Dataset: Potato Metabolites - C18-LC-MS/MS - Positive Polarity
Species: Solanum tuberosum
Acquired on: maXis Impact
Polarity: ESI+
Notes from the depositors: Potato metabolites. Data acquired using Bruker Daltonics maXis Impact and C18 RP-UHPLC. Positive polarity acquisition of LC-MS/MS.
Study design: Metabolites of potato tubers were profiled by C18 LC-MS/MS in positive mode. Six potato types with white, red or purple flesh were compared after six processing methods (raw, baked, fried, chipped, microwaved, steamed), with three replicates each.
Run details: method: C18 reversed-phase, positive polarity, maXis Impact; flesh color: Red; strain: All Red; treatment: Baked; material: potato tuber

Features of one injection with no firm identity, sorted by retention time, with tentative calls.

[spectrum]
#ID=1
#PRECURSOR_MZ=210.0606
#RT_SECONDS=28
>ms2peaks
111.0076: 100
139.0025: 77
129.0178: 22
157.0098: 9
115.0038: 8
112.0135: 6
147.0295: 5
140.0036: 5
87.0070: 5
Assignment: [M+NH4]+ of C6H8O7, probably Citric acid, O=C(O)CC(O)(CC(=O)O)C(=O)O. Confidence 0.78.
Chance of each structure for C6H8O7 [M+NH4]+: Citric acid, O=C(O)CC(O)(CC(=O)O)C(=O)O 0.78 | something else 0.22
Peak assignments: 147.0295 C5H7O5+ | 129.0178 C5H5O4+ | 111.0076 C5H3O3+ | 87.0070 C3H3O3+

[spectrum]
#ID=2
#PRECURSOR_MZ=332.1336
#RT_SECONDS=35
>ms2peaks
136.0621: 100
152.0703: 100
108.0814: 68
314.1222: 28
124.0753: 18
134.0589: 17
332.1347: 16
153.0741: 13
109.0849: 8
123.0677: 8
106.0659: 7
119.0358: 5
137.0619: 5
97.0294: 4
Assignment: Composition C14H22NO8+; not identified further. Confidence 0.96.
Peak assignments: 332.1347 C14H22NO8+ precursor | 314.1222 C14H20NO7+ | 152.0703 C8H10NO2+ | 134.0589 C8H8NO+ | 124.0753 C7H10NO+ | 108.0814 C7H10N+ | 106.0659 C7H8N+ | 97.0294 C5H5O2+

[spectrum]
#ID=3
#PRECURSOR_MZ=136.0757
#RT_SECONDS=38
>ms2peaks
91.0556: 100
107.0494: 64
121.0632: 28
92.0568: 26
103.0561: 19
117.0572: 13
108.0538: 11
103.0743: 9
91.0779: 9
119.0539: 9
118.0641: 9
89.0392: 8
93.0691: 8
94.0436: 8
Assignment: Composition C8H10NO+; not identified further. A better scan would help confirm this.

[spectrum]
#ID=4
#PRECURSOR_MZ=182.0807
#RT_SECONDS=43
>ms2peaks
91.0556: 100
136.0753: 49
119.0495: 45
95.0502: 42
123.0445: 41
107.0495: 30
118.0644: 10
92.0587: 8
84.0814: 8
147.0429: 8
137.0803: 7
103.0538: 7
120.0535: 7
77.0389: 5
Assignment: [M+H]+ of C9H11NO3, probably Tyrosine, NC(Cc1ccc(O)cc1)C(=O)O. Confidence 0.86.
Chance of each structure for C9H11NO3 [M+H]+: Tyrosine, NC(Cc1ccc(O)cc1)C(=O)O 0.86 | something else 0.14
Peak assignments: 147.0429 C9H7O2+ | 136.0753 C8H10NO+ tyrosine immonium | 123.0445 C7H7O2+ | 119.0495 C8H7O+ | 118.0644 C8H8N+ | 107.0495 C7H7O+ hydroxybenzyl | 103.0538 C8H7+ | 95.0502 C6H7O+ from *c1ccc(O)cc1 | 84.0814 C5H10N+ | 77.0389 C6H5+ phenyl

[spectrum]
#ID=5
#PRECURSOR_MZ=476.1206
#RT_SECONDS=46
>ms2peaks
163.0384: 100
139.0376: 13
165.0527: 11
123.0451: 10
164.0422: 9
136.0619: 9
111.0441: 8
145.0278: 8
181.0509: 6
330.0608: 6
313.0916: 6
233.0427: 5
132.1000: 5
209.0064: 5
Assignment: Composition C19H26NO11S+; not identified further. A better scan would help confirm this. Confidence 0.95.
Peak assignments: 330.0608 C16H12NO7+ | 313.0916 C14H17O8+ | 163.0384 C9H7O3+ | 145.0278 C9H5O2+ | 139.0376 C7H7O3+ | 111.0441 C6H7O2+

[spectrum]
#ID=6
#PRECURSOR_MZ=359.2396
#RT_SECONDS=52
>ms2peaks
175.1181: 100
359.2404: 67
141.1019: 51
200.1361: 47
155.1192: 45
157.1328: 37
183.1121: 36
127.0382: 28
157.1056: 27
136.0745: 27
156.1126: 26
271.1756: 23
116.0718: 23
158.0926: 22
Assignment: Ion formula probably C15H31N6O4+. Confidence 0.62.
Chance of each structure for C15H30N6O4 [M+H]+: leucylalanylarginine, CC(C)CC(N)C(=O)NC(C)C(=O)NC(CCCN=C(N)N)C(=O)O 0.15 | alanylleucylarginine, CC(C)CC(NC(=O)C(C)N)C(=O)NC(CCCN=C(N)N)C(=O)O 0.13 | alanylisoleucylarginine, CCC(C)C(NC(=O)C(C)N)C(=O)NC(CCCN=C(N)N)C(=O)O 0.08 | something else 0.64
Peak assignments: 359.2404 C15H31N6O4+ precursor | 271.1756 C12H23N4O3+ | 183.1121 C9H15N2O2+ | 175.1181 C6H15N4O2+ | 158.0926 C6H12N3O2+ | 157.1328 C8H17N2O+ | 156.1126 C7H14N3O+ | 141.1019 C7H13N2O+ | 136.0745 C8H10NO+ | 127.0382 C6H7O3+

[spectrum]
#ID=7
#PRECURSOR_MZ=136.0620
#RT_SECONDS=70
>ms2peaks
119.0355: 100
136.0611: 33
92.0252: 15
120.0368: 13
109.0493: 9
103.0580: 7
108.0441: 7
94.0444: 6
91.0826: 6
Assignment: Composition C5H6N5+; not identified further. A better scan would help confirm this. Confidence 0.98.
Peak assignments: 136.0611 C5H6N5+ precursor | 119.0355 C5H3N4+ | 92.0252 C4H2N3+

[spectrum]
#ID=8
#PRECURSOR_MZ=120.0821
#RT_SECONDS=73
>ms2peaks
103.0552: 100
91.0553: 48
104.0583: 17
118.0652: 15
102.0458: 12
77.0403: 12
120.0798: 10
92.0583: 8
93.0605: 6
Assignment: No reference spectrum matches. Formula: undetermined. Precursor loses NH3 to 103.0552. Fragments with one fitting formula: 118.0652 C8H8N+, 103.0552 C8H7+.

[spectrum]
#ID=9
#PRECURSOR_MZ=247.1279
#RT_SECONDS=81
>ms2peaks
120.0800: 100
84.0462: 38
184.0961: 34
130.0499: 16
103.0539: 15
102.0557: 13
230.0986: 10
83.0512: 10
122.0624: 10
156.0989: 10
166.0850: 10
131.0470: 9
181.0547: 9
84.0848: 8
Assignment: Ion formula probably C10H19N2O5+. A better scan would help confirm this. Confidence 0.85.
Chance of each structure for C10H18N2O5 [M+H]+: 2-amino-5-[[(1S)-1-carboxybutyl]amino]-5-oxopentanoic acid, CCCC(NC(=O)CCC(N)C(=O)O)C(=O)O 0.04 | 2,6-diamino-7-methyl-5-oxononanedioic acid, CC(CC(=O)O)C(N)C(=O)CCC(N)C(=O)O 0.04 | gamma-glutamylvaline, CC(C)C(NC(=O)CCC(N)C(=O)O)C(=O)O 0.03 | something else 0.89
Peak assignments: 184.0961 C9H14NO3+ | 166.0850 C9H12NO2+ | 130.0499 C5H8NO3+ | 103.0539 C8H7+ | 102.0557 C4H8NO2+

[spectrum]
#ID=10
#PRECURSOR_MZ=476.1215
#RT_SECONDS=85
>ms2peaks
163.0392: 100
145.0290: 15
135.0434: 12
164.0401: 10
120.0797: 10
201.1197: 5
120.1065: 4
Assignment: Likely formula C19H25NO11S ([M+H]+, ion C19H26NO11S+). Confidence 0.89.
Peak assignments: 163.0392 C9H7O3+ | 145.0290 C9H5O2+ | 135.0434 C8H7O2+

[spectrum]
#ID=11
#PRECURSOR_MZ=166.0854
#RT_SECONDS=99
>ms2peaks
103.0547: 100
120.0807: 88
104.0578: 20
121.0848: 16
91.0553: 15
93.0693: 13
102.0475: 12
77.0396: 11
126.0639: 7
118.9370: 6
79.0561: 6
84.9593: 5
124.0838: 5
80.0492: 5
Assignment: Tentatively Phenylalanine, NC(Cc1ccccc1)C(=O)O (C9H11NO2, [M+H]+). A better scan would help confirm this. Confidence 0.67.
Chance of each structure for C9H11NO2 [M+H]+: Phenylalanine, NC(Cc1ccccc1)C(=O)O 0.67 | something else 0.33
Peak assignments: 103.0547 C8H7+ | 93.0693 C7H9+ | 80.0492 C5H6N+ | 77.0396 C6H5+

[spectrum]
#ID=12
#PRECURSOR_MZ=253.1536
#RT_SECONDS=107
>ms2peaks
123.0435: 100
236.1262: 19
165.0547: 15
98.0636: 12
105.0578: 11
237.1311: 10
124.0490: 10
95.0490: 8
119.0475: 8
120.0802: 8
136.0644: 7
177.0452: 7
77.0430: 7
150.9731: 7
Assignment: Ion formula probably C13H21N2O3+. Confidence 0.76.
Peak assignments: 236.1262 C13H18NO3+ | 165.0547 C9H9O3+ | 123.0435 C7H7O2+ | 105.0578 C7H7N+• | 95.0490 C6H7O+

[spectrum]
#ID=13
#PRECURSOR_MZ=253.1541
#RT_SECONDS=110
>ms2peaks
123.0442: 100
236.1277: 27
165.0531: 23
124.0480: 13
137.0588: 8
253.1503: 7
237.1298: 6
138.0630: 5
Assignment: [M+H]+ of C13H20N2O3, probably N-(4-aminobutyl)-3-(3,4-dihydroxyphenyl)propanimidic acid, NCCCCNC(=O)CCc1ccc(O)c(O)c1. Confidence 0.70.
Chance of each structure for C13H20N2O3 [M+H]+: N-(4-aminobutyl)-3-(3,4-dihydroxyphenyl)propanimidic acid, NCCCCNC(=O)CCc1ccc(O)c(O)c1 0.70 | something else 0.30
Peak assignments: 236.1277 C13H18NO3+ | 165.0531 C9H9O3+ from *C(=O)CCc1ccc(O)c(O)c1 | 137.0588 C8H9O2+ from *CCc1ccc(O)c(O)c1 | 123.0442 C7H7O2+ from *Cc1ccc(O)c(O)c1

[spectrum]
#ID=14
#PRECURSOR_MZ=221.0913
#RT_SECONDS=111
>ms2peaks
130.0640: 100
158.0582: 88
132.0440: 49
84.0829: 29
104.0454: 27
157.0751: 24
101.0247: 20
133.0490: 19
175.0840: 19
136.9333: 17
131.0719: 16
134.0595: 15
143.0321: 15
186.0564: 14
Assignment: Ion formula probably C11H13N2O3+. Confidence 0.76.
Chance of each structure for C11H12N2O3 [M+H]+: 2-hydroxy-tryptophan, NC(Cc1c(O)[nH]c2ccccc12)C(=O)O 0.07 | Oxindolylalanine, NC(CC1C(=O)Nc2ccccc21)C(=O)O 0.05 | something else 0.88
Peak assignments: 157.0751 C10H9N2+ | 134.0595 C8H8NO+ | 132.0440 C8H6NO+ | 131.0719 C9H9N+• | 130.0640 C9H8N+

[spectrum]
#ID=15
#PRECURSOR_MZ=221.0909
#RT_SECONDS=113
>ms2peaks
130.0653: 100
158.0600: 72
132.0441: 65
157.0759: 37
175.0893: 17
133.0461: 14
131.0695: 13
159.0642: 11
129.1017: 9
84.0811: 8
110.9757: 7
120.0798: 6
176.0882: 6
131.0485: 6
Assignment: Tentatively Oxindolylalanine, NC(CC1C(=O)Nc2ccccc21)C(=O)O (C11H12N2O3, [M+H]+). Confidence 0.53.
Chance of each structure for C11H12N2O3 [M+H]+: Oxindolylalanine, NC(CC1C(=O)Nc2ccccc21)C(=O)O 0.53 | 2-amino-3-(3-hydroxyindol-3-yl)propanoic acid, NC(CC1(O)C=Nc2ccccc21)C(=O)O 0.03 | NC1CC2(O)C(O)c3ccccc3N2C1=O (in silico) 0.03 | something else 0.41
Peak assignments: 158.0600 C10H8NO+ | 157.0759 C10H9N2+ | 132.0441 C8H6NO+ | 131.0485 C9H7O+ | 130.0653 C9H8N+ | 84.0811 C5H10N+

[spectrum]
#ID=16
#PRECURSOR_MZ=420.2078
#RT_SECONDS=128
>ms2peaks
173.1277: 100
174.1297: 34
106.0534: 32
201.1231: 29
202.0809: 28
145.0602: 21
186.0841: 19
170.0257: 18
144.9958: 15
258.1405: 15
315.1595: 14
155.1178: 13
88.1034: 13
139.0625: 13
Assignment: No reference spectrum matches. Formula: undetermined. Fragments with one fitting formula: 145.0602 C5H9N2O3+.

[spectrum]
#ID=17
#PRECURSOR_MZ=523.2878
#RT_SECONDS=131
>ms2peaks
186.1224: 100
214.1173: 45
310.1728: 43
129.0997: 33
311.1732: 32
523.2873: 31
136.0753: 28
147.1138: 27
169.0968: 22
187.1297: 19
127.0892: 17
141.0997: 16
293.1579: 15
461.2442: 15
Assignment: Likely formula C24H38N6O7 ([M+H]+, ion C24H39N6O7+). Likely class: Polypeptides. A better scan would help confirm this. Confidence 0.90.
Chance of each structure for C24H38N6O7 [M+H]+: CC(C)C(NC(=O)C(N)CC(N)=O)C(=O)NC(Cc1ccc(O)cc1)C(=O)NC(CCCCN)C(=O)O (in silico) 0.17 | something else 0.83
Peak assignments: 523.2873 C24H39N6O7+ precursor | 310.1728 C10H24N5O6+ | 214.1173 C9H16N3O3+ | 187.1297 C6H15N6O+ | 186.1224 C8H16N3O2+ | 169.0968 C8H13N2O2+ | 147.1138 C6H15N2O2+ | 136.0753 C8H10NO+

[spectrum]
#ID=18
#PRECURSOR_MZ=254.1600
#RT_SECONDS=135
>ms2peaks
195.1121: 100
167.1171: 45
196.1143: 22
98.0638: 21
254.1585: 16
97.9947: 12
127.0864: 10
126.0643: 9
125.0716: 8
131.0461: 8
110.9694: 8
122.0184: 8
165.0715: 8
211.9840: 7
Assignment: [M+H]+ of C11H19N5O2; a weak lead is Verpacamide A, NC(N)=NCCCC1NC(=O)C2CCCN2C1=O or something close to it. A better scan would help confirm this. Confidence 0.51.
Chance of each structure for C11H19N5O2 [M+H]+: Verpacamide A, NC(N)=NCCCC1NC(=O)C2CCCN2C1=O 0.51 | something else 0.49
Peak assignments: 254.1585 C11H20N5O2+ precursor | 195.1121 C10H15N2O2+ | 167.1171 C9H15N2O+ | 127.0864 C6H11N2O+ | 125.0716 C6H9N2O+

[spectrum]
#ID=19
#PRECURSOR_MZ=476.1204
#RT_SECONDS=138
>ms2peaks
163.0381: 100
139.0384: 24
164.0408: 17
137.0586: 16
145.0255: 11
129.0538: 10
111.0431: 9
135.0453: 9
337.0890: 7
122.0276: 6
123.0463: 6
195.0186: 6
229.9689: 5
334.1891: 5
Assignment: Ion formula probably C19H26NO11S+. A better scan would help confirm this. Confidence 0.75.
Peak assignments: 337.0890 C16H17O8+ | 163.0381 C9H7O3+ | 139.0384 C7H7O3+ | 137.0586 C8H9O2+ | 129.0538 C6H9O3+ | 123.0463 C4H11O2S+ | 122.0276 C3H8NO2S+ | 111.0431 C6H7O2+

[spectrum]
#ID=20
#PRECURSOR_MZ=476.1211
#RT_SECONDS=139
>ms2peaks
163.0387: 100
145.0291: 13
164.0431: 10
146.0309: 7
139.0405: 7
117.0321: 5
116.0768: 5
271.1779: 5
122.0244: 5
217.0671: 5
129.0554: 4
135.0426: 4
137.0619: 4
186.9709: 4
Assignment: Ion formula probably C19H26NO11S+. A better scan would help confirm this. Confidence 0.87.
Peak assignments: 217.0671 C13H13OS+ | 186.9709 C2H3O10+ | 163.0387 C9H7O3+ | 145.0291 C9H5O2+ | 137.0619 C5H13O2S+ | 135.0426 C8H7O2+ | 129.0554 C6H9O3+ | 122.0244 C6H4NO2+ | 117.0321 C8H5O+

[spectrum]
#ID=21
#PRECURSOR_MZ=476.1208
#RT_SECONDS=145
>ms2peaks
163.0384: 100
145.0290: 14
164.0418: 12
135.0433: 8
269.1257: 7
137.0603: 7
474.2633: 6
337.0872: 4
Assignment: Ion formula probably C19H26NO11S+. Confidence 0.57.
Peak assignments: 163.0384 C9H7O3+ | 145.0290 C9H5O2+ | 137.0603 C8H9O2+ | 135.0433 C8H7O2+

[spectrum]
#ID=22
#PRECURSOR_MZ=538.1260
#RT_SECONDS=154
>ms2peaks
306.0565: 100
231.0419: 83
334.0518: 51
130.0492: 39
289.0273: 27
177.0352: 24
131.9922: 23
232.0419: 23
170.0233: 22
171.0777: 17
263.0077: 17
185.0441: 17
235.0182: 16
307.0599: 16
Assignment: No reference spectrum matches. Formula: undetermined. Fragments with one fitting formula: 130.0492 C5H8NO3+.

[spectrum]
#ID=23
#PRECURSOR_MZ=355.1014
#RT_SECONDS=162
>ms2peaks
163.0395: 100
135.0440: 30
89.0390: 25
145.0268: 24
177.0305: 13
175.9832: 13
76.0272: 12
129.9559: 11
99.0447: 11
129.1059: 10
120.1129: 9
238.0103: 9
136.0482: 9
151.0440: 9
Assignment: [M+H]+ of C16H18O9; a weak lead is Chlorogenic Acid, O=C(C=Cc1ccc(O)c(O)c1)OC1CC(O)(C(=O)O)CC(O)C1O or something close to it. Confidence 0.53.
Chance of each structure for C16H18O9 [M+H]+: Chlorogenic Acid, O=C(C=Cc1ccc(O)c(O)c1)OC1CC(O)(C(=O)O)CC(O)C1O 0.10 | something else 0.90
Peak assignments: 163.0395 C9H7O3+ | 135.0440 C8H7O2+ | 99.0447 C5H7O2+ | 89.0390 C7H5+

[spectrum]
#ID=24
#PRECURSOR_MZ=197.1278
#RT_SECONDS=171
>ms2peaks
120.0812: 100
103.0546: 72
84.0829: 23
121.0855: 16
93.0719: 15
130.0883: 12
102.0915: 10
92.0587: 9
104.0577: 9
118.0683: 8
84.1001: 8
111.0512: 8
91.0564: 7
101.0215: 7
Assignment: Ion formula probably C10H17N2O2+. A better scan would help confirm this. Confidence 0.70.
Peak assignments: 103.0546 C8H7+ | 102.0915 C5H12NO+

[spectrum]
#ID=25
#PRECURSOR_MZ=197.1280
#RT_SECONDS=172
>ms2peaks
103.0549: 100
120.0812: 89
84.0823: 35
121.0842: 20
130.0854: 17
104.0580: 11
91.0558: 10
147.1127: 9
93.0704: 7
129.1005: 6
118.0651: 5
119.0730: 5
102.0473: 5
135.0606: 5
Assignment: [M+NH4]+ of C10H13NO2; a weak lead is Methyl l-phenylalaninate, COC(=O)C(N)Cc1ccccc1 or something close to it. Confidence 0.52.
Chance of each structure for C10H13NO2 [M+NH4]+: Methyl l-phenylalaninate, COC(=O)C(N)Cc1ccccc1 0.41 | N-(2-hydroxy-2-phenylethyl)acetamide, CC(=O)NCC(O)c1ccccc1 0.04 | something else 0.55
Peak assignments: 147.1127 C6H15N2O2+ | 130.0854 C6H12NO2+ | 118.0651 C8H8N+ | 103.0549 C8H7+ | 93.0704 C7H9+

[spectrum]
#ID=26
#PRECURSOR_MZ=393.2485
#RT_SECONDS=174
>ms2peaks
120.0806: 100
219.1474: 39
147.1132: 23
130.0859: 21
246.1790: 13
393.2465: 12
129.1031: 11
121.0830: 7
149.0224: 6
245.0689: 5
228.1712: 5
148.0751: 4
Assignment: [M+H]+ of C20H32N4O4; a weak lead is phenylalanylvalyllysine, CC(C)C(NC(=O)C(N)Cc1ccccc1)C(=O)NC(CCCCN)C(=O)O or something close to it. Likely class: Polypeptides. Confidence 0.52.
Chance of each structure for C20H32N4O4 [M+H]+: phenylalanylvalyllysine, CC(C)C(NC(=O)C(N)Cc1ccccc1)C(=O)NC(CCCCN)C(=O)O 0.42 | something else 0.58
Peak assignments: 393.2465 C20H33N4O4+ precursor | 246.1790 C11H24N3O3+ | 228.1712 C11H22N3O2+ | 219.1474 C13H19N2O+ | 149.0224 C8H5O3+ | 148.0751 C9H10NO+ | 147.1132 C6H15N2O2+ | 130.0859 C6H12NO2+

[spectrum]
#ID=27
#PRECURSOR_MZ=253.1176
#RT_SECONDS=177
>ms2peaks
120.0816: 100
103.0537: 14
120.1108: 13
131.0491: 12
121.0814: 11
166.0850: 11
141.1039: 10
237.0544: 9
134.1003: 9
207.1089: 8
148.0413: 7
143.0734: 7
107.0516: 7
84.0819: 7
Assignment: Likely formula C12H16N2O4 ([M+H]+, ion C12H17N2O4+). Confidence 0.85.
Peak assignments: 166.0850 C9H12NO2+ | 131.0491 C9H7O+ | 103.0537 C8H7+ | 84.0819 C5H10N+

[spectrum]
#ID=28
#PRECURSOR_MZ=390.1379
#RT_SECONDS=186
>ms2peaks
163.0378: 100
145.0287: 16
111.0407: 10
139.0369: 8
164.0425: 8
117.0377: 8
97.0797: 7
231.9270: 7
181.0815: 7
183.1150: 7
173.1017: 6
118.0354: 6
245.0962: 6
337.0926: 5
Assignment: Likely formula C16H20O10 ([M+NH4]+, ion C16H24NO10+). A better scan would help confirm this. Confidence 0.84.
Peak assignments: 337.0926 C16H17O8+ | 163.0378 C9H7O3+ | 145.0287 C9H5O2+

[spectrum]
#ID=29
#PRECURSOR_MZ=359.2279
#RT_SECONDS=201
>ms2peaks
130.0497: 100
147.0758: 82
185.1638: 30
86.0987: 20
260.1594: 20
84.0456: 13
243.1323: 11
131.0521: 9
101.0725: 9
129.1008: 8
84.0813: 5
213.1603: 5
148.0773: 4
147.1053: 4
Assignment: [M+H]+ of C16H30N4O5; a weak lead is Val-Ile-Gln, CCC(C)C(NC(=O)C(N)C(C)C)C(=O)NC(CCC(N)=O)C(=O)O or something close to it. Confidence 0.50.
Chance of each structure for C16H30N4O5 [M+H]+: Val-Leu-Gln, CC(C)CC(NC(=O)C(N)C(C)C)C(=O)NC(CCC(N)=O)C(=O)O 0.30 | Val-Ile-Gln, CCC(C)C(NC(=O)C(N)C(C)C)C(=O)NC(CCC(N)=O)C(=O)O 0.11 | something else 0.59
Peak assignments: 260.1594 C11H22N3O4+ | 243.1323 C11H19N2O4+ | 213.1603 C11H21N2O2+ | 185.1638 C10H21N2O+ | 147.0758 C5H11N2O3+ | 130.0497 C5H8NO3+ | 84.0813 C5H10N+
